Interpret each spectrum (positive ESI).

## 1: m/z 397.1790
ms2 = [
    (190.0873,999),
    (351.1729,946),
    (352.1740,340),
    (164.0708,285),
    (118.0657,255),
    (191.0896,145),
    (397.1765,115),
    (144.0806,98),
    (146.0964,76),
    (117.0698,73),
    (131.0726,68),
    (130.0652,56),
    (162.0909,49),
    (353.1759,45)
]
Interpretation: Precursor loses CH2O2 to 351.1729. Small ions: 146.0964 C10H12N+, 144.0806 C10H10N+, 130.0652 C9H8N+, 118.0657 C8H8N+, 117.0698 C9H9+. Elutes at 4.3 min.

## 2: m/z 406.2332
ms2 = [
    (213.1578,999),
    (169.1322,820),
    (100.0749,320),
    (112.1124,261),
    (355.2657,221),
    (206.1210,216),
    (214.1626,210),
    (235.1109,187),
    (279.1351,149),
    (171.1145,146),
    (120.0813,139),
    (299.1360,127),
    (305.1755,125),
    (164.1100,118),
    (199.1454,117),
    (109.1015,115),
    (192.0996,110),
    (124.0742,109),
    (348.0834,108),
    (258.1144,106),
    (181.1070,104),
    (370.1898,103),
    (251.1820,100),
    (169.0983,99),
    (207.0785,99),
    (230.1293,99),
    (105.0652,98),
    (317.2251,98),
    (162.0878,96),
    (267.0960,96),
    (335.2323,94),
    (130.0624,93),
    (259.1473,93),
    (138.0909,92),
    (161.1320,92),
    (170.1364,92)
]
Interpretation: C21H32N3O5+; most likely C21H31N3O5 as [M+H]+. No structure assigned. (p = 0.71). Elutes at 4.8 min.
Assigned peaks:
m/z 100.0749 C5H10NO+
m/z 105.0652 C3H9N2O2+
m/z 109.1015 C8H13+
m/z 112.1124 C7H14N+
m/z 120.0813 C8H10N+
m/z 138.0909 C8H12NO+
m/z 161.1320 C12H17+
m/z 162.0878 C5H12N3O3+
m/z 169.1322 C9H17N2O+
m/z 181.1070 C7H17O5+
m/z 213.1578 C11H21N2O2+
m/z 258.1144 C18H14N2+•
m/z 259.1473 C20H19+
m/z 267.0960 C12H15N2O5+
m/z 279.1351 C14H19N2O4+
m/z 305.1755 C18H25O4+
m/z 335.2323 C19H31N2O3+ (C2HNO2 lost)
m/z 370.1898 C21H26N2O4+•

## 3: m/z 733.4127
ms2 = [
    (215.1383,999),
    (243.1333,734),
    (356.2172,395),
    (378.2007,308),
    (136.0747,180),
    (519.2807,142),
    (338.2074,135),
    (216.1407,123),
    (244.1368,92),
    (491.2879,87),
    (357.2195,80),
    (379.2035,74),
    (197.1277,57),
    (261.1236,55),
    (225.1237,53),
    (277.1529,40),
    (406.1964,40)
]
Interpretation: C36H57N6O10+; most likely C36H56N6O10 as [M+H]+. No structure assigned. (p = 0.88). Elutes at 4.6 min.
Assigned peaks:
m/z 136.0747 C8H10NO+
m/z 197.1277 C10H17N2O2+
m/z 215.1383 C10H19N2O3+
m/z 225.1237 C11H17N2O3+
m/z 261.1236 C14H17N2O3+
m/z 277.1529 C15H21N2O3+
m/z 338.2074 C17H28N3O4+
m/z 356.2172 C17H30N3O5+
m/z 378.2007 C19H28N3O5+
m/z 406.1964 C20H28N3O6+
m/z 519.2807 C26H39N4O7+

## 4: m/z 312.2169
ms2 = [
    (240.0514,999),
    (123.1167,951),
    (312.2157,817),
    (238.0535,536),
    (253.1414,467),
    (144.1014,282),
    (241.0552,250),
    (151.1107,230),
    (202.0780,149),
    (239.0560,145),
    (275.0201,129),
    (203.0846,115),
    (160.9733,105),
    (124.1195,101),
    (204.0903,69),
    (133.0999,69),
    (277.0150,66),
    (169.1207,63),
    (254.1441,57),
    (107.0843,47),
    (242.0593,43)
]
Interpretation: C17H30NO4+; most likely C17H29NO4 as [M+H]+. No structure assigned. Elutes at 5.0 min.

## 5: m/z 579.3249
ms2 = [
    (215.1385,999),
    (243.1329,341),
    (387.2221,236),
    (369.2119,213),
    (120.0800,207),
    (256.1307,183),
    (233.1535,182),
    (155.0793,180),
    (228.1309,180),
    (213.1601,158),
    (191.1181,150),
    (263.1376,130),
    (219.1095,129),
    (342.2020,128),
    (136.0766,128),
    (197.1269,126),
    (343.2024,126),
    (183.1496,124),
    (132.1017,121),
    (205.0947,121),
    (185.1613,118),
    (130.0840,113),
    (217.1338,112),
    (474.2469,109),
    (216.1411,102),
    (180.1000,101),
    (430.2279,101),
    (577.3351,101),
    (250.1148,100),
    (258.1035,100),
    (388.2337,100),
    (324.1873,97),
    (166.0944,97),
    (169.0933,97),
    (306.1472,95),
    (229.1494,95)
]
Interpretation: Small ions: 120.0800 C8H10N+. Possible markers: 120.0800 (phenylalanine immonium). Elutes at 4.5 min.

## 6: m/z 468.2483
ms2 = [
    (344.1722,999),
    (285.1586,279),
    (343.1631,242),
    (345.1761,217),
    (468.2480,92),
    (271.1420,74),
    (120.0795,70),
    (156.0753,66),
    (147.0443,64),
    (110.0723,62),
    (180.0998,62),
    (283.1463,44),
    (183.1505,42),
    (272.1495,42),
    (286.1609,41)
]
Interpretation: Best ion formula, uncertain: C26H34N3O5+. This scan alone may not settle the call. (p = 0.67). Elutes at 4.9 min.
Assigned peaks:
m/z 120.0795 C8H10N+
m/z 147.0443 C9H7O2+
m/z 156.0753 C6H10N3O2+
m/z 271.1420 C16H19N2O2+
m/z 272.1495 C13H22NO5+
m/z 285.1586 C17H21N2O2+
m/z 343.1631 C19H23N2O4+
m/z 344.1722 C19H24N2O4+•
m/z 468.2480 C26H34N3O5+ (precursor)

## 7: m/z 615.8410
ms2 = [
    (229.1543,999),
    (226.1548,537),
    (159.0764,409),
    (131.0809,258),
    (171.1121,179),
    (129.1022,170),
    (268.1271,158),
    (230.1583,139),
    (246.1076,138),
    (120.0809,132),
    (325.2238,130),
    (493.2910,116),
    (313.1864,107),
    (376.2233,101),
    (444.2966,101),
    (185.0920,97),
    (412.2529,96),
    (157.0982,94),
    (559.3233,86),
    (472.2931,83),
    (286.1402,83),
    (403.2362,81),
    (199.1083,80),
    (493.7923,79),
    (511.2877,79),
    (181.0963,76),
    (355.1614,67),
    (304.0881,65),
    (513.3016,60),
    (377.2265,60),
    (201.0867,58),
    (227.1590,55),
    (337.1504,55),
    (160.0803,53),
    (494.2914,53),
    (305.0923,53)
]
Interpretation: Small ions: 131.0809 C5H11N2O2+, 129.1022 C6H13N2O+, 120.0809 C8H10N+. Elutes at 4.5 min.

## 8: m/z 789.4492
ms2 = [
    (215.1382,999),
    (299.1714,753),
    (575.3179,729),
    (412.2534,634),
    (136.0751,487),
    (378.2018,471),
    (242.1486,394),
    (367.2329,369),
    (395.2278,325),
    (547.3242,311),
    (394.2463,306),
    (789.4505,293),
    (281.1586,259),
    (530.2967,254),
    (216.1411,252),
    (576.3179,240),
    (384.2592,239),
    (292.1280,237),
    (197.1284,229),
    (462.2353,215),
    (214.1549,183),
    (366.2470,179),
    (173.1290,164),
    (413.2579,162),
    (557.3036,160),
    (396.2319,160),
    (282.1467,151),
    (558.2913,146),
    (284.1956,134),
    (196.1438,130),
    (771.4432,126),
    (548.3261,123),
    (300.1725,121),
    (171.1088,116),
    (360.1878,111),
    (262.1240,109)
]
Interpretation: C38H61N8O10+; most likely C38H60N8O10 as [M+H]+. No structure assigned. Likely class: Polypeptides. (p = 0.80). Elutes at 4.7 min.
Assigned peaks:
m/z 136.0751 C8H10NO+
m/z 173.1290 C8H17N2O2+
m/z 196.1438 C10H18N3O+
m/z 197.1284 C10H17N2O2+
m/z 214.1549 C10H20N3O2+
m/z 215.1382 C10H19N2O3+
m/z 242.1486 C11H20N3O3+
m/z 262.1240 C7H16N7O4+
m/z 284.1956 C14H26N3O3+
m/z 558.2913 C28H40N5O7+
m/z 789.4505 C38H61N8O10+ (precursor)

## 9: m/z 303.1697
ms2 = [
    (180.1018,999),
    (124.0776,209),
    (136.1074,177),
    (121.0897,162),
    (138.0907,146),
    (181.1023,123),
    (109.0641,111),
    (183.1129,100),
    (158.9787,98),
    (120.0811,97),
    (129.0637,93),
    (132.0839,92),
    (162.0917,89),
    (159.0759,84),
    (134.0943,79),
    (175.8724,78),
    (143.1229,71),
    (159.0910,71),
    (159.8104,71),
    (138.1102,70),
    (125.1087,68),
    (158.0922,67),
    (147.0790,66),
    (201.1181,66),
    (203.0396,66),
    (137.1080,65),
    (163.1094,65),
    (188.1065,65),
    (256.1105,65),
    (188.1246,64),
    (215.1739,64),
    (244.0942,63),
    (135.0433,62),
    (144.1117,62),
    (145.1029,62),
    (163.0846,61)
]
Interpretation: C17H23N2O3+; most likely C17H22N2O3 as [M+H]+. No structure assigned. (p = 0.77). Elutes at 4.4 min.
Assigned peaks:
m/z 109.0641 C7H9O+
m/z 120.0811 C8H10N+
m/z 135.0433 C8H7O2+
m/z 138.0907 C8H12NO+
m/z 147.0790 C10H11O+
m/z 159.0759 C6H11N2O3+
m/z 159.0910 C10H11N2+
m/z 162.0917 C10H12NO+
m/z 180.1018 C10H14NO2+
m/z 183.1129 C9H15N2O2+
m/z 188.1065 C12H14NO+

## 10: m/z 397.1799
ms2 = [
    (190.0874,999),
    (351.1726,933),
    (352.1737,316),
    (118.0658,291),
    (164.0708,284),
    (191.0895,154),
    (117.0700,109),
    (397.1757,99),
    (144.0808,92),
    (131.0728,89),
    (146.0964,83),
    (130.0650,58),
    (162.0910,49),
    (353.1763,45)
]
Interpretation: Precursor loses CH2O2 to 351.1726. Small ions: 146.0964 C10H12N+, 144.0808 C10H10N+, 130.0650 C9H8N+, 118.0658 C8H8N+, 117.0700 C9H9+. Elutes at 4.3 min.

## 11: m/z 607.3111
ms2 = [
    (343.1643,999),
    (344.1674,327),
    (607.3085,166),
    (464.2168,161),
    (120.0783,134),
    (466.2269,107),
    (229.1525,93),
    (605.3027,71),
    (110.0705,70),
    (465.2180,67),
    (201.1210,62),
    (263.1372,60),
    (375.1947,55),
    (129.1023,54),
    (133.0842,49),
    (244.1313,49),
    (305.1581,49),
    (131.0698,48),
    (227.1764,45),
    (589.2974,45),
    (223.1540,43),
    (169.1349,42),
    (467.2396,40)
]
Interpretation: Best ion formula, uncertain: C33H43N4O7+. (p = 0.52). Elutes at 4.8 min.
Assigned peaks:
m/z 110.0705 C5H8N3+
m/z 129.1023 C6H13N2O+
m/z 131.0698 C6H11O3+
m/z 229.1525 C11H21N2O3+
m/z 263.1372 C14H19N2O3+
m/z 343.1643 C19H23N2O4+
m/z 375.1947 C25H27O3+
m/z 464.2168 C26H30N3O5+
m/z 466.2269 C30H30N2O3+•
m/z 467.2396 C28H35O6+
m/z 589.2974 C33H41N4O6+ (H2O lost)

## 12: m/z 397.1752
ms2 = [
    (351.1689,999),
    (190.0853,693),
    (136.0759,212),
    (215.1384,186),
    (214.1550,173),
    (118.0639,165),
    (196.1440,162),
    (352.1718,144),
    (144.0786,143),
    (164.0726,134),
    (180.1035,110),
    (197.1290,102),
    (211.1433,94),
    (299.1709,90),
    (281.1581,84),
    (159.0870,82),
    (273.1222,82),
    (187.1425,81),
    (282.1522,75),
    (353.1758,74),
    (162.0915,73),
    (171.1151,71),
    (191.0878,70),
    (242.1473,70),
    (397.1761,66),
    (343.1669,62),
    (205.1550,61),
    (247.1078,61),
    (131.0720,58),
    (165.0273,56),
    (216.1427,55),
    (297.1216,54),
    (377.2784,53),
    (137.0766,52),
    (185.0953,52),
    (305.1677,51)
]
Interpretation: Likely Benazeprilat, O=C(O)CN1C(=O)C(NC(CCc2ccccc2)C(=O)O)CCc2ccccc21 or a close isomer (C22H24N2O5, [M+H]+). Likely class: Carboxylic acids and derivatives. (p = 0.82). Elutes at 4.6 min.
Ranked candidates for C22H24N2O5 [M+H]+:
82% Benazeprilat, O=C(O)CN1C(=O)C(NC(CCc2ccccc2)C(=O)O)CCc2ccccc21
4% CC1(NC(CCc2ccccc2)C(=O)O)Cc2ccccc2N(CC(=O)O)C1=O
4% O=C(O)CN1Cc2ccccc2CC(NC(CCc2ccccc2)C(=O)O)C1=O
10% none of these
Assigned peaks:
m/z 118.0639 C8H8N+
m/z 136.0759 C8H10NO+
m/z 162.0915 C10H12NO+
m/z 185.0953 C13H13O+
m/z 190.0853 C11H12NO2+
m/z 197.1290 C10H17N2O2+
m/z 211.1433 C11H19N2O2+
m/z 215.1384 C10H19N2O3+
m/z 247.1078 C13H15N2O3+
m/z 273.1222 C15H17N2O3+
m/z 297.1216 C17H17N2O3+
m/z 351.1689 C21H23N2O3+ (CH2O2 lost)
m/z 397.1761 C22H25N2O5+ (precursor)

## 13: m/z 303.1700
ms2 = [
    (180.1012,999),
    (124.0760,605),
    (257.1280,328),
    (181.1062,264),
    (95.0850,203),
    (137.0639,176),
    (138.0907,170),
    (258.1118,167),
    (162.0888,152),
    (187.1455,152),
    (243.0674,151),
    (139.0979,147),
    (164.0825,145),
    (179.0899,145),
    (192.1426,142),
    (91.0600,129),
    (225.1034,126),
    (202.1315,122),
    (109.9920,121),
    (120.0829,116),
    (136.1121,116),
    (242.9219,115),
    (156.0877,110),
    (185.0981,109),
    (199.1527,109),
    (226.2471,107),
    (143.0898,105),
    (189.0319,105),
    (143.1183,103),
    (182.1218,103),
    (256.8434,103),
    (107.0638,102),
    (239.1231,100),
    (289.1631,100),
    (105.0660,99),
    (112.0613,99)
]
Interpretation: C17H23N2O3+; most likely C17H22N2O3 as [M+H]+. No structure assigned. (p = 0.76). Elutes at 4.5 min.
Assigned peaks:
m/z 95.0850 C7H11+
m/z 105.0660 C3H9N2O2+
m/z 124.0760 C7H10NO+
m/z 136.1121 C9H14N+
m/z 138.0907 C8H12NO+
m/z 143.1183 C7H15N2O+
m/z 164.0825 C10H12O2+•
m/z 180.1012 C10H14NO2+
m/z 257.1280 C15H17N2O2+ (C2H6O lost)
m/z 258.1118 C15H16NO3+ (C2H7N lost)

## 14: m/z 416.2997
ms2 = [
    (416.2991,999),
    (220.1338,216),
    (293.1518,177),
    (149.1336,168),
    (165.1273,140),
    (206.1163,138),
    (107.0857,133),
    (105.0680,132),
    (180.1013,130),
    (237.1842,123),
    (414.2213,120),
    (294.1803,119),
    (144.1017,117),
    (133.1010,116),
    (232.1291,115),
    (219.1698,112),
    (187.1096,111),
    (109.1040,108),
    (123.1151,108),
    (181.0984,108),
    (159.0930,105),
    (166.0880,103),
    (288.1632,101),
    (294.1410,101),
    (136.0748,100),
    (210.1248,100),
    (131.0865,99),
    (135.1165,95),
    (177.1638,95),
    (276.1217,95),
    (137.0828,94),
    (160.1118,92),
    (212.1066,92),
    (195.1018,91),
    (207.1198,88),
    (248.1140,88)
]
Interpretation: Best ion formula, uncertain: C22H42NO6+. This spectrum alone may not be enough to confirm it. Elutes at 4.9 min.

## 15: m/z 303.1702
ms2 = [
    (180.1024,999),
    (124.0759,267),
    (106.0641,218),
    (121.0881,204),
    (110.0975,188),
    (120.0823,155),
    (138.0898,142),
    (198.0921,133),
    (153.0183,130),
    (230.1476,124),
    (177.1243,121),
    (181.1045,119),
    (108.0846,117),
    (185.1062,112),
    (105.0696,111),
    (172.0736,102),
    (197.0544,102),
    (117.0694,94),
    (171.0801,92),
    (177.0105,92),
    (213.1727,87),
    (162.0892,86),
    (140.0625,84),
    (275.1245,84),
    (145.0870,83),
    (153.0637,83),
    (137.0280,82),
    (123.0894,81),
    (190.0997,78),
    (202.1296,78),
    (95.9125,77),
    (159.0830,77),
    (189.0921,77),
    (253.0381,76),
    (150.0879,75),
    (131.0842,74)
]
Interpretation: C17H23N2O3+; most likely C17H22N2O3 as [M+H]+. No structure assigned. (p = 0.84). Elutes at 4.5 min.
Assigned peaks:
m/z 105.0696 C8H9+
m/z 106.0641 C7H8N+
m/z 117.0694 C9H9+
m/z 121.0881 C8H11N+•
m/z 124.0759 C7H10NO+
m/z 131.0842 C10H11+
m/z 171.0801 C12H11O+
m/z 180.1024 C10H14NO2+
m/z 185.1062 C12H13N2+
m/z 198.0921 C13H12NO+

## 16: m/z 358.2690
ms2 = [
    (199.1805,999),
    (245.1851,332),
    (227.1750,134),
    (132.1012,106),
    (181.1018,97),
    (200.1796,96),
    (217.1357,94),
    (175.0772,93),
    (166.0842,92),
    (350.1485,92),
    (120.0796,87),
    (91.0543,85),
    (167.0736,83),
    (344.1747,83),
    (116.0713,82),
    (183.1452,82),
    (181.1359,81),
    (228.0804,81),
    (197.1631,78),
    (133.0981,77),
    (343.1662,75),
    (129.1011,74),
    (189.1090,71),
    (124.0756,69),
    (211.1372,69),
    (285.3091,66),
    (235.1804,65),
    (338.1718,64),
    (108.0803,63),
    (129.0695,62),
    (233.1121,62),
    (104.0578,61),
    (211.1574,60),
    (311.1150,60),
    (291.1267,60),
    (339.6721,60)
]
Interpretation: [M+H]+ of C18H35N3O4; a weak lead is Leu-Ile-Ile, CCC(C)C(NC(=O)C(NC(=O)C(N)CC(C)C)C(C)CC)C(=O)O or something close to it. (p = 0.50). Elutes at 4.3 min.
Ranked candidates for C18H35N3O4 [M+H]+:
21% Leu-Ile-Ile, CCC(C)C(NC(=O)C(NC(=O)C(N)CC(C)C)C(C)CC)C(=O)O
18% Leu-leu-leu, CC(C)CC(N)C(=O)NC(CC(C)C)C(=O)NC(CC(C)C)C(=O)O
11% Ile-Ile-Ile, CCC(C)C(N)C(=O)NC(C(=O)NC(C(=O)O)C(C)CC)C(C)CC
9% Leu-Leu-Ile, CCC(C)C(NC(=O)C(CC(C)C)NC(=O)C(N)CC(C)C)C(=O)O
3% Ile-Leu-Leu, CCC(C)C(N)C(=O)NC(CC(C)C)C(=O)NC(CC(C)C)C(=O)O
38% none of these
Assigned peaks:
m/z 91.0543 C7H7+
m/z 108.0803 C7H10N+
m/z 116.0713 C5H10NO2+
m/z 120.0796 C8H10N+
m/z 124.0756 C7H10NO+
m/z 129.0695 C10H9+
m/z 129.1011 C6H13N2O+
m/z 132.1012 C6H14NO2+
m/z 181.1018 C14H13+
m/z 197.1631 C11H21N2O+
m/z 199.1805 C11H23N2O+
m/z 227.1750 C12H23N2O2+
m/z 245.1851 C12H25N2O3+

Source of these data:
Organisms in the study include: Homo sapiens, Rattus norvegicus
Mass spectrometer: maXis
Preparation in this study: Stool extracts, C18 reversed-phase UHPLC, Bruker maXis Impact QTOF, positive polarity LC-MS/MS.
Material: stool
Method: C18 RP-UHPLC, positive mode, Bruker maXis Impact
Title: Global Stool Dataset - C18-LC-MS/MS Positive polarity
